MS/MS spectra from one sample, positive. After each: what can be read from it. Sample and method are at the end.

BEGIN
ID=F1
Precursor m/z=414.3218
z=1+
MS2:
85.1014; 19 (C6H13+)
89.0599; 47
93.0701; 8 (C7H9+)
121.0649; 68 (C8H9O+)
133.0860; 23
165.0912; 45 (C10H13O2+)
209.1174; 12 (C12H17O3+)
247.2057; 6
271.1543; 100 (C14H23O5+)
397.2953; 8 (C23H41O5+)
END
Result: C23H44NO5+; most likely C23H40O5 as [M+NH4]+. No structure assigned. Eluted at 647 s.
Candidates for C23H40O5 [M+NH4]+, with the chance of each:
  CCCCCCC(C)(C)c1ccc(OCCOCCOCCOCCO)cc1: 30%
  not listed: 70%

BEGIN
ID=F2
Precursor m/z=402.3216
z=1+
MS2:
81.0701; 23 (C6H9+)
85.0649; 31 (C5H9O+)
95.0491; 18 (C6H7O+)
95.0856; 25 (C7H11+)
107.0854; 20 (C8H11+)
113.0598; 76 (C6H9O2+)
123.1168; 36 (C9H15+)
131.0704; 54 (C6H11O3+)
267.1959; 27
285.2065; 100 (C16H29O4+)
END
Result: Best ion formula, uncertain: C22H44NO5+. Eluted at 658 s.

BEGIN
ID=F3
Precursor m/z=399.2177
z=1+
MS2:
95.0854; 8 (C7H11+)
109.1015; 6 (C8H13+)
149.0955; 6 (C10H13O+)
159.0088; 81
199.0727; 15
263.1977; 10 (C15H28NaO2+)
296.2955; 26
313.1809; 75 (C15H30NaO3S+)
315.1560; 11
399.2158; 100 (C19H36NaO5S+ precursor)
END
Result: Best ion formula, uncertain: C19H36NaO5S+. Eluted at 653 s.

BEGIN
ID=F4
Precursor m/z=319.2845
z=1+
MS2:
83.0856; 11 (C6H11+)
85.1013; 100 (C6H13+)
87.0806; 21 (C5H11O+)
89.0599; 41
103.0755; 40 (C5H11O2+)
151.0966; 22 (C6H15O4+)
175.0573; 10
189.0730; 11
217.1039; 11
243.2324; 10 (C15H31O2+)
END
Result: [M+H]+ of C18H38O4; a weak lead is Triethylene Glycol Monododecyl Ether, CCCCCCCCCCCCOCCOCCOCCO or something close to it. Class: Organooxygen compounds. Eluted at 657 s.

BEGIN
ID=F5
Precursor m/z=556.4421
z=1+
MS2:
87.0443; 5 (C4H7O2+)
89.0598; 100 (C4H9O2+)
107.0698; 3
133.0860; 77 (C6H13O3+)
177.1122; 26 (C8H17O4+)
221.1385; 4 (C10H21O5+)
283.1756; 4 (C12H27O7+)
327.2013; 4 (C14H31O8+)
371.2279; 31 (C16H35O9+)
END
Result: [M+NH4]+ of C28H58O9; probably Octaethylene glycol monododecyl ether, CCCCCCCCCCCCOCCOCCOCCOCCOCCOCCOCCOCCO or a near isomer. Class: Organooxygen compounds. Eluted at 653 s.
Candidates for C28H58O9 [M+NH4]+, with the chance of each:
  Octaethylene glycol monododecyl ether, CCCCCCCCCCCCOCCOCCOCCOCCOCCOCCOCCOCCO: 74%
  not listed: 26%

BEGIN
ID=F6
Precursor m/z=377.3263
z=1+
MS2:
81.0700; 8 (C6H9+)
85.1014; 38 (C6H13+)
89.0598; 100
105.0006; 20
119.0163; 29
133.0860; 46
149.0233; 33
177.1127; 9
195.1228; 47 (C8H19O5+)
377.3259; 19 (C21H45O5+ precursor)
END
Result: [M+H]+ of C21H44O5; a weak lead is 2-[2-[2-(2-tridecoxyethoxy)ethoxy]ethoxy]ethanol, CCCCCCCCCCCCCOCCOCCOCCOCCO or something close to it. Eluted at 659 s.
Candidates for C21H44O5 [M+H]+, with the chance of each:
  2-[2-[2-(2-tridecoxyethoxy)ethoxy]ethoxy]ethanol, CCCCCCCCCCCCCOCCOCCOCCOCCO: 59%
  not listed: 41%

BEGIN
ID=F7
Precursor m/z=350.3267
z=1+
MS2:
85.1014; 51 (C6H13+)
87.0442; 6 (C4H7O2+)
89.0598; 68
99.1169; 3
107.0703; 5 (C4H11O3+)
107.0857; 3
133.0861; 24
151.0967; 100 (C6H15O4+)
309.2244; 4
333.3002; 31 (C19H41O4+)
END
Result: [M+NH4]+ of C19H40O4; a weak lead is 2-[2-(2-tridecoxyethoxy)ethoxy]ethanol, CCCCCCCCCCCCCOCCOCCOCCO or something close to it. Class: Organooxygen compounds. Eluted at 656 s.
Candidates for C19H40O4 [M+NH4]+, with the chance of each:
  2-[2-(2-tridecoxyethoxy)ethoxy]ethanol, CCCCCCCCCCCCCOCCOCCOCCO: 56%
  not listed: 44%

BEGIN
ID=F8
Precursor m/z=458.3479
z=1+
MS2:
85.1014; 22 (C6H13+)
89.0598; 84
121.0649; 77 (C8H9O+)
133.0860; 63
165.0912; 51 (C10H13O2+)
209.1173; 21 (C12H17O3+)
247.2058; 20 (C17H27O+)
291.2321; 22
315.1805; 100 (C16H27O6+)
441.3214; 25 (C25H45O6+)
END
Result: [M+NH4]+ of C25H44O6; a weak lead is CCCCCCCCCc1ccc(OCCOCCOCCOCCOCCO)cc1 or something close to it. Class: Benzene and substituted derivatives. Eluted at 646 s.
Candidates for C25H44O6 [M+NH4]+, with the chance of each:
  CCCCCCC(C)(C)c1ccc(OCCOCCOCCOCCOCCO)cc1: 28%
  CCCCCCCCCc1ccc(OCCOCCOCCOCCOCCO)cc1: 14%
  not listed: 58%

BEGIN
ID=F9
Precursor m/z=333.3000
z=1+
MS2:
81.0699; 5 (C6H9+)
85.1013; 51 (C6H13+)
89.0598; 100
95.0855; 5 (C7H11+)
97.1012; 5 (C7H13+)
107.0702; 5 (C4H11O3+)
133.0858; 22
151.0967; 69 (C6H15O4+)
241.1589; 6
283.2425; 10
END
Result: [M+H]+ of C19H40O4; a weak lead is 2-[2-(2-tridecoxyethoxy)ethoxy]ethanol, CCCCCCCCCCCCCOCCOCCOCCO or something close to it. Eluted at 659 s.
Candidates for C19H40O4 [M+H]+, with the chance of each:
  2-[2-(2-tridecoxyethoxy)ethoxy]ethanol, CCCCCCCCCCCCCOCCOCCOCCO: 18%
  not listed: 82%

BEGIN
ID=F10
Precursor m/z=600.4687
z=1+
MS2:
87.0442; 6 (C4H7O2+)
89.0599; 100 (C4H9O2+)
133.0860; 74 (C6H13O3+)
177.1123; 20 (C8H17O4+)
221.1388; 4 (C10H21O5+)
283.1749; 3
327.2011; 3
371.2282; 3
415.2545; 24 (C18H39O10+)
END
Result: [M+NH4]+ of C30H62O10; probably Polidocanol, CCCCCCCCCCCCOCCOCCOCCOCCOCCOCCOCCOCCOCCO or a near isomer. Class: Organooxygen compounds. Eluted at 651 s.
Candidates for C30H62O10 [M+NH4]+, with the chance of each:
  Polidocanol, CCCCCCCCCCCCOCCOCCOCCOCCOCCOCCOCCOCCOCCO: 86%
  not listed: 14%

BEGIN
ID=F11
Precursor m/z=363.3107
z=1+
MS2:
85.1014; 9 (C6H13+)
89.0598; 100
107.0703; 7 (C4H11O3+)
131.0491; 8
133.0860; 53
151.0963; 9 (C6H15O4+)
159.0440; 8
160.0475; 7
177.1126; 8
195.1228; 61 (C8H19O5+)
END
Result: [M+H]+ of C20H42O5; a weak lead is 3,6,9,12-Tetraoxatetracosan-1-ol, CCCCCCCCCCCCOCCOCCOCCOCCO or something close to it. Class: Organooxygen compounds. Eluted at 655 s.
Candidates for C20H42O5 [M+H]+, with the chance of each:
  3,6,9,12-Tetraoxatetracosan-1-ol, CCCCCCCCCCCCOCCOCCOCCOCCO: 30%
  2-[2-[2-[2-(3-methylundecoxy)ethoxy]ethoxy]ethoxy]ethanol, CCCCCCCCC(C)CCOCCOCCOCCOCCO: 3%
  not listed: 67%

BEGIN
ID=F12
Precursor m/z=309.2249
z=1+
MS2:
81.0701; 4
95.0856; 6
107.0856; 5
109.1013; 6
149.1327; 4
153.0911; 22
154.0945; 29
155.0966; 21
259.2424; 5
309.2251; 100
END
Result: Low-mass fragments fit 149.1327 C11H17+, 109.1013 C8H13+, 107.0856 C8H11+, 95.0856 C7H11+, 81.0701 C6H9+. Formula: undetermined. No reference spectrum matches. Eluted at 649 s.

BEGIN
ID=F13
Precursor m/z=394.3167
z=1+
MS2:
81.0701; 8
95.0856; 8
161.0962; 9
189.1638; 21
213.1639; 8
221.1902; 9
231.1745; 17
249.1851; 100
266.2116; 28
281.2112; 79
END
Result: The ion is C20H44NO6+. A better scan would help confirm this. Much of the strong signal is not assigned to this ion. Eluted at 647 s.

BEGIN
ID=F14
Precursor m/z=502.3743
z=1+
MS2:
85.1014; 22 (C6H13+)
89.0599; 100
121.0649; 54 (C8H9O+)
133.0861; 70
165.0912; 45 (C10H13O2+)
177.1125; 16
247.2060; 28 (C17H27O+)
291.2322; 39
359.2068; 49 (C18H31O7+)
485.3478; 29 (C27H49O7+)
END
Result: [M+NH4]+ of C27H48O7; a weak lead is CCCCCCCCCc1ccc(OCCOCCOCCOCCOCCOCCO)cc1 or something close to it. Class: Benzene and substituted derivatives. Eluted at 646 s.
Candidates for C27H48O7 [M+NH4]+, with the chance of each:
  CCCCCCC(C)(C)c1ccc(OCCOCCOCCOCCOCCOCCO)cc1: 21%
  CCCCCCCCCc1ccc(OCCOCCOCCOCCOCCOCCO)cc1: 14%
  not listed: 65%

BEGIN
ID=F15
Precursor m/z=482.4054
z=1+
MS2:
85.1014; 25 (C6H13+)
89.0599; 100
133.0860; 69
177.1123; 19
223.0639; 28
225.0616; 21
283.1753; 29 (C12H27O7+)
299.0585; 16
301.0596; 37
465.3798; 30 (C25H53O7+)
END
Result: C25H56NO7+; most likely C25H52O7 as [M+NH4]+. No structure assigned. Class: Organooxygen compounds. A better scan would help confirm this. Eluted at 657 s.
Candidates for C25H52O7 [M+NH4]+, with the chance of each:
  CCCCCCCCCCCCCOCCOCCOCCOCCOCCOCCO: 22%
  CCCCCCCCCCCC(C)OCCOCCOCCOCCOCCOCCO (in silico): 6%
  not listed: 72%

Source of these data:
Source given for the study: environmental samples
Instrument: Q Exactive
Sample: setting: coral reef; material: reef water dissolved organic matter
Project: Moorea2021 Diel PearlJam Recharge
